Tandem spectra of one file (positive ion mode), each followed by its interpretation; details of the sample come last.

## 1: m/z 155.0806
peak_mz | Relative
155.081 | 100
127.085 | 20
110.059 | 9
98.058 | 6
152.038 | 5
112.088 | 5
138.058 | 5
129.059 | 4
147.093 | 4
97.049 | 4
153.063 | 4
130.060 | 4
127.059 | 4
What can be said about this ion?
C7H11N2O2+; most likely C7H10N2O2 as [M+H]+. No structure assigned. Retention time: 2.1 min.

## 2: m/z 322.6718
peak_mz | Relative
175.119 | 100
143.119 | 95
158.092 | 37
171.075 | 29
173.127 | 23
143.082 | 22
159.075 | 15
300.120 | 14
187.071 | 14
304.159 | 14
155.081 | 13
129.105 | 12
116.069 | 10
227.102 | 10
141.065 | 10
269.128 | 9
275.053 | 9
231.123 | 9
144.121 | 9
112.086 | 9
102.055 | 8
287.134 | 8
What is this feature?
By mass alone: 112.086 C5H10N3+, 102.055 C4H8NO2+. Retention time: 2.2 min.

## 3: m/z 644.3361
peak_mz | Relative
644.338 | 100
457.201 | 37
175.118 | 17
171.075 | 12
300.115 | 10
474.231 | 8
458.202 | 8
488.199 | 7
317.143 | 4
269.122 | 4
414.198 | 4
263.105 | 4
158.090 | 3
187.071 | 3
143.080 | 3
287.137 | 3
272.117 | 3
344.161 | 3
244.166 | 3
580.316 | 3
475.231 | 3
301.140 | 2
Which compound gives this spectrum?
C26H46N9O10+; most likely C26H45N9O10 as [M+H]+. No structure assigned. Retention time: 2.4 min.
Peak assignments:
175.118: C6H15N4O2+
187.071: C7H11N2O4+
244.166: C11H22N3O3+
272.117: C18H14N3+
287.137: C12H15N8O+
414.198: C17H28N5O7+
488.199: C19H30N5O10+
644.338: C26H46N9O10+ (precursor)

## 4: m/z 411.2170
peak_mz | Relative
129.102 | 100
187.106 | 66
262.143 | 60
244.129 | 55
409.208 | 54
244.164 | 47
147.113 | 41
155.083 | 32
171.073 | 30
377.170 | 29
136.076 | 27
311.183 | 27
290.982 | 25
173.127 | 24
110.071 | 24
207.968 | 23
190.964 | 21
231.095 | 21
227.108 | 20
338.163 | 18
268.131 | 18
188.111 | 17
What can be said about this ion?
By mass alone: 147.113 C6H15N2O2+. Retention time: 2.1 min.

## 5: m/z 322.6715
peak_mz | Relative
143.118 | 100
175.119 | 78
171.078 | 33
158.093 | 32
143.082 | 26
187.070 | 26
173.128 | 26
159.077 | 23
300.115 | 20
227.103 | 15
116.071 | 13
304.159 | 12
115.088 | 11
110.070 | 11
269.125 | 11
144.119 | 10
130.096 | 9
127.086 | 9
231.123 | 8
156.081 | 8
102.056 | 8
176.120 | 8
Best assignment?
By mass alone: 116.071 C5H10NO2+, 102.056 C4H8NO2+. Retention time: 2.2 min.

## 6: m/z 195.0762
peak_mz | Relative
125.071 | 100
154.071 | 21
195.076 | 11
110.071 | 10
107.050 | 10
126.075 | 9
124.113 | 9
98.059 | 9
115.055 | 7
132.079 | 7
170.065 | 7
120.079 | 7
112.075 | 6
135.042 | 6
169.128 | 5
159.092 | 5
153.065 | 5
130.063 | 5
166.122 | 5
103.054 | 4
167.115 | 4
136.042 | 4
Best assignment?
Ion formula probably C9H11N2O3+. Retention time: 1.9 min.
Peak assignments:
98.059: C5H8NO+ loss of C4H3NO2
103.054: C8H7+ loss of CH4N2O3
107.050: C7H7O+ loss of C2H4N2O2
112.075: C6H10NO+ loss of C3HNO2
125.071: C6H9N2O+ loss of C3H2O2
153.065: C7H9N2O2+ loss of C2H2O
195.076: C9H11N2O3+ (precursor)

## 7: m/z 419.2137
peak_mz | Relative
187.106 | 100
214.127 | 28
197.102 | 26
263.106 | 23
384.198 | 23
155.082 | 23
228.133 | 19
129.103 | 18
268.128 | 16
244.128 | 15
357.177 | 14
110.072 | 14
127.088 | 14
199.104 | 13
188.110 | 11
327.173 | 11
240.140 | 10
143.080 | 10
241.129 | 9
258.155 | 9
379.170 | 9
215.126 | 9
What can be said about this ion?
By mass alone: 129.103 C6H13N2O+. Retention time: 2.0 min.

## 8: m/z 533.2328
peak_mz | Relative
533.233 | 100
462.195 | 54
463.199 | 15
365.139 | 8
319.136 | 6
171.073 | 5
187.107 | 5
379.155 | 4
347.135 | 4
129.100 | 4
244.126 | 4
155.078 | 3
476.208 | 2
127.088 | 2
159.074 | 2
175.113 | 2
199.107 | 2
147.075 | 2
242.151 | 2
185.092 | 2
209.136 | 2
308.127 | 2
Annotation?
Likely CC(NC(=O)C1CCCN1C(=O)CNC(=O)C1CC(O)CN1C(=O)C1CCCN1C(=O)CN)C(=O)O or a close isomer (C22H34N6O8, [M+Na]+). Retention time: 1.9 min.
Peak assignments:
159.074: C4H12N2NaO3+
187.107: C8H15N2O3+
476.208: C20H31N5NaO7+ loss of C2H3NO
533.233: C22H34N6NaO8+ (precursor)
Candidates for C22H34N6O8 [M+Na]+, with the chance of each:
CC(NC(=O)C1CCCN1C(=O)CNC(=O)C1CC(O)CN1C(=O)C1CCCN1C(=O)CN)C(=O)O: 0.72
none of these: 0.28

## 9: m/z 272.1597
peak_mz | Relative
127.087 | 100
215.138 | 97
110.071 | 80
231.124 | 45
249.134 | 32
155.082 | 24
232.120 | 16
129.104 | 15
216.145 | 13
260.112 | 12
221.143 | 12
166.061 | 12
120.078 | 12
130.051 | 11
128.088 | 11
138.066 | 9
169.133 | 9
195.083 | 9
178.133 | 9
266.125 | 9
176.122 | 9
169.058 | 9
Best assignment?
C12H22N3O4+; most likely C12H21N3O4 as [M+H]+. No structure assigned. Retention time: 2.0 min.
Peak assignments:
110.071: C5H8N3+
127.087: C6H11N2O+
130.051: C5H8NO3+
138.066: C6H8N3O+
155.082: C7H11N2O2+
169.133: C9H17N2O+
178.133: C10H16N3+ loss of C2H6O4
215.138: C10H19N2O3+ loss of C2H3NO
Candidates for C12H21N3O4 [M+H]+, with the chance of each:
Gly-Pro-Val, CC(C)C(NC(=O)C1CCCN1C(=O)CN)C(=O)O: 0.29
none of these: 0.71

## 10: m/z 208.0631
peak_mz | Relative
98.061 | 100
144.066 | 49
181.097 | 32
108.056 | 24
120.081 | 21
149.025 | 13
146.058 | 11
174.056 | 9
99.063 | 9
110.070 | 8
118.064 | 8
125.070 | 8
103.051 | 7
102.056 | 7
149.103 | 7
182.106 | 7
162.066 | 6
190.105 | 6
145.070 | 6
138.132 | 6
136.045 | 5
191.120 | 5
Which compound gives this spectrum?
C7H14NO4S+; most likely C7H13NO4S as [M+H]+. No structure assigned. This scan alone may not settle the call. Retention time: 2.6 min.
Peak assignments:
98.061: C5H8NO+
144.066: C6H10NO3+ loss of CH4OS
Candidates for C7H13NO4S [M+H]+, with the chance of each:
N-Acetylmethionine sulfoxide, CC(=O)NC(CCS(C)=O)C(=O)O: 0.28
none of these: 0.72

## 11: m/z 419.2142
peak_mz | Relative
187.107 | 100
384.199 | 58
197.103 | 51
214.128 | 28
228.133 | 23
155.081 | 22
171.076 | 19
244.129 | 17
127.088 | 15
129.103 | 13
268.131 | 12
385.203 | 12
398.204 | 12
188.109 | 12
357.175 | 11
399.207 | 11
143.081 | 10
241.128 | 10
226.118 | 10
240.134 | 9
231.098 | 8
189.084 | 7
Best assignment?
By mass alone: 171.076 C7H11N2O3+, 143.081 C6H11N2O2+, 129.103 C6H13N2O+. Retention time: 2.1 min.

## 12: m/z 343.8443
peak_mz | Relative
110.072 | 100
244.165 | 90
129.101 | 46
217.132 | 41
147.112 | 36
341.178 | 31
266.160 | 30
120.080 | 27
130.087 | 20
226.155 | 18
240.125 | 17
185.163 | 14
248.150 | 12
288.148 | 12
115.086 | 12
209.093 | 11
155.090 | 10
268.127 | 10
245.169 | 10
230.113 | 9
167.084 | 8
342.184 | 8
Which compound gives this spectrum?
By mass alone: 130.087 C6H12NO2+, 120.080 C8H10N+, 115.086 C5H11N2O+. Commonly read as 120.080 (phenylalanine immonium), though other structures fit. Retention time: 2.5 min.

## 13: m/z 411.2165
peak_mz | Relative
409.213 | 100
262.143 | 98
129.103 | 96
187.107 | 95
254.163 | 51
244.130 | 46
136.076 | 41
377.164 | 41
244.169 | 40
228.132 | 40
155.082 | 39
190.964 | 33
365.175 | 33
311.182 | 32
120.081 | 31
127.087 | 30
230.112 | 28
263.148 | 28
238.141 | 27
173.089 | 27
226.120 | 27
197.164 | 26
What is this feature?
Losses from the precursor: C2H6O to 365.175. By mass alone: 129.103 C6H13N2O+, 127.087 C6H11N2O+, 120.081 C8H10N+. Commonly read as 120.081 (phenylalanine immonium), though other structures fit. Retention time: 2.1 min.

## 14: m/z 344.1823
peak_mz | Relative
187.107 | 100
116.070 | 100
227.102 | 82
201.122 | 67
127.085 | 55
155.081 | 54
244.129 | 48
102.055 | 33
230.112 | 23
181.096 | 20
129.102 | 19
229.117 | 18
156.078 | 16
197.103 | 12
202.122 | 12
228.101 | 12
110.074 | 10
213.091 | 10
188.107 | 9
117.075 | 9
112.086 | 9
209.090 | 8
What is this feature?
Ion formula probably C15H26N3O6+. Retention time: 2.2 min.
Peak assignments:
102.055: C4H8NO2+
116.070: C5H10NO2+
129.102: C6H13N2O+
155.081: C7H11N2O2+
187.107: C8H15N2O3+
188.107: C12H14NO+
197.103: C7H17O6+
201.122: C9H17N2O3+
202.122: C13H16NO+
213.091: C14H13O2+
227.102: C10H15N2O4+
228.101: C14H14NO2+
229.117: C10H17N2O4+
230.112: C9H16N3O4+
244.129: C10H18N3O4+

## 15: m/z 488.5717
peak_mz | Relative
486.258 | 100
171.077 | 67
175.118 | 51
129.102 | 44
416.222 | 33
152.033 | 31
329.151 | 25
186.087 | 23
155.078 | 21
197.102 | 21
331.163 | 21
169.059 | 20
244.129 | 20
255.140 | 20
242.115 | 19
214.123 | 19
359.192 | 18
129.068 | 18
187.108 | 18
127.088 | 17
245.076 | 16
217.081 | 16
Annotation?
Unassigned. Retention time: 2.2 min.

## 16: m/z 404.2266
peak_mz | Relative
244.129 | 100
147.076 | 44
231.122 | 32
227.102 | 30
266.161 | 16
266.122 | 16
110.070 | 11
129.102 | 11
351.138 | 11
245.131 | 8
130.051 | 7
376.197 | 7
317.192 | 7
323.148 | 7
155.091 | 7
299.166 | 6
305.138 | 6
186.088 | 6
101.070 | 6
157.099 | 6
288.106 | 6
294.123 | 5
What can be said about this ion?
By mass alone: 147.076 C5H11N2O3+, 110.070 C5H8N3+. Retention time: 2.0 min.

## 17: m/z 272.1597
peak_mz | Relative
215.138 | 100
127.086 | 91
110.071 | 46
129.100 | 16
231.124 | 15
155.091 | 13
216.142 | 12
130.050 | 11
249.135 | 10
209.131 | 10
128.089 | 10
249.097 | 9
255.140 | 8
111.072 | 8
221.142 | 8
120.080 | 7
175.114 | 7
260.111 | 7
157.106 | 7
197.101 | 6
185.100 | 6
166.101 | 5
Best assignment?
C12H22N3O4+; most likely C12H21N3O4 as [M+H]+. No structure assigned. Class: Carboxylic acids and derivatives. Retention time: 1.9 min.
Peak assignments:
110.071: C5H8N3+
120.080: C8H10N+
127.086: C6H11N2O+
130.050: C5H8NO3+
215.138: C10H19N2O3+ loss of C2H3NO
Candidates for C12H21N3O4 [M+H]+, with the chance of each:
Gly-Pro-Val, CC(C)C(NC(=O)C1CCCN1C(=O)CN)C(=O)O: 0.10
none of these: 0.90

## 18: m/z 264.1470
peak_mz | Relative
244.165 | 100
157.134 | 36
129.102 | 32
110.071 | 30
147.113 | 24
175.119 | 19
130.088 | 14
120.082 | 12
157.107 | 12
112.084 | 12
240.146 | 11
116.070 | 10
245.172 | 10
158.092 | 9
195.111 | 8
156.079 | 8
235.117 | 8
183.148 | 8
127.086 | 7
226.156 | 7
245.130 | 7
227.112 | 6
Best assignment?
By mass alone: 158.092 C6H12N3O2+, 129.102 C6H13N2O+, 120.082 C8H10N+, 116.070 C5H10NO2+, 110.071 C5H8N3+. Commonly read as 110.071 (histidine immonium), though other structures fit. Retention time: 2.0 min.

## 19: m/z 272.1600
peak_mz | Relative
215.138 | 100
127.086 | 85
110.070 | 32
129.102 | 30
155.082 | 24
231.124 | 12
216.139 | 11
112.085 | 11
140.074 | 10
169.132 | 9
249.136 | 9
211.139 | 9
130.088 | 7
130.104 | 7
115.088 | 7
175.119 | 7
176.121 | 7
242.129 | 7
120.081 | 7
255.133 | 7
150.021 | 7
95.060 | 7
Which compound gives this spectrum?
C12H22N3O4+; most likely C12H21N3O4 as [M+H]+. No structure assigned. This scan alone may not settle the call. Retention time: 1.9 min.
Peak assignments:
95.060: C5H7N2+
120.081: C8H10N+
127.086: C6H11N2O+
129.102: C6H13N2O+
155.082: C7H11N2O2+
215.138: C10H19N2O3+ loss of C2H3NO
255.133: C12H19N2O4+ loss of NH3

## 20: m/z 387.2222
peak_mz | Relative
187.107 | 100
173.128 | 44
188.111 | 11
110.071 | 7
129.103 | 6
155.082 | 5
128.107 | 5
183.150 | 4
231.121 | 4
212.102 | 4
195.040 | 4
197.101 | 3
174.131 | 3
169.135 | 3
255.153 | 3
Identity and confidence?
Ion formula probably C17H31N4O6+. Retention time: 2.1 min.
Peak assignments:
110.071: C5H8N3+
128.107: C7H14NO+
155.082: C7H11N2O2+
173.128: C8H17N2O2+
183.150: C10H19N2O+
187.107: C8H15N2O3+

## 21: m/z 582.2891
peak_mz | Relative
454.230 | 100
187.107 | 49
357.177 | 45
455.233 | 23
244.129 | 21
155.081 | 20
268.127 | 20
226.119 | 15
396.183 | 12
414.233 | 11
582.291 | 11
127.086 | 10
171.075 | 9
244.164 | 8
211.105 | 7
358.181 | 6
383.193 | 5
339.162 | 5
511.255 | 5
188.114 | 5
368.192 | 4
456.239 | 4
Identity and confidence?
C25H40N7O9+; most likely C25H39N7O9 as [M+H]+. No structure assigned. Retention time: 2.4 min.
Peak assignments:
127.086: C6H11N2O+
155.081: C7H11N2O2+
187.107: C8H15N2O3+
188.114: C6H14N5O2+
226.119: C10H16N3O3+
339.162: C10H23N6O7+
357.177: C15H25N4O6+
383.193: C17H27N4O6+
454.230: C20H32N5O7+
582.291: C25H40N7O9+ (precursor)
Candidates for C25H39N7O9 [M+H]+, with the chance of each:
CC(N)C(=O)NCC(=O)N1CCCC1C(=O)N1CC(O)CC1C(=O)NCC(=O)N1CCCC1C(=O)NC(C)C(=O)O (in silico): 0.16
none of these: 0.84

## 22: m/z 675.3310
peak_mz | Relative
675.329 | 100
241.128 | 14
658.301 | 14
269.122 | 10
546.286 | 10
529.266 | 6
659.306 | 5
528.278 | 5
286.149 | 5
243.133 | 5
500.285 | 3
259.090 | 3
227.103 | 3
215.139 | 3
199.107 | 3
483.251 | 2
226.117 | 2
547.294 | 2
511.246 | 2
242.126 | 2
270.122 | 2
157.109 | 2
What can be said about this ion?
C27H47N8O12+; most likely C27H46N8O12 as [M+H]+. No structure assigned. Class: Polypeptides. Retention time: 2.2 min.
Peak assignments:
199.107: C9H15N2O3+
215.139: C10H19N2O3+
242.126: C9H16N5O3+
269.122: C10H21O8+
483.251: C16H35N8O9+
511.246: C17H35N8O10+
546.286: C22H40N7O9+
658.301: C27H44N7O12+ loss of NH3
675.329: C27H47N8O12+ (precursor)
Candidates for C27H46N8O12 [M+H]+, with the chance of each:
CC(C)CC(NC(=O)C(CCC(=O)O)NC(=O)C(N)CCCN=C(N)N)C(=O)NC(CCC(=O)O)C(=O)NC(CCC(=O)O)C(=O)O: 0.16
CCC(C)C(NC(=O)C(CCC(=O)O)NC(=O)C(N)CCCNC(=N)N)C(=O)NC(CCC(=O)O)C(=O)NC(CCC(=O)O)C(=O)O (in silico): 0.05
none of these: 0.79

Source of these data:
Source: Cutibacterium acnes
Acquired on: maXis
Strain: KPA171202
Material: culture supernatant XAD16 extract
Setting: anaerobic culture
Method: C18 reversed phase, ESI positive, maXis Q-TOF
Treatment: monoculture
Medium: BHI liquid medium
Dataset: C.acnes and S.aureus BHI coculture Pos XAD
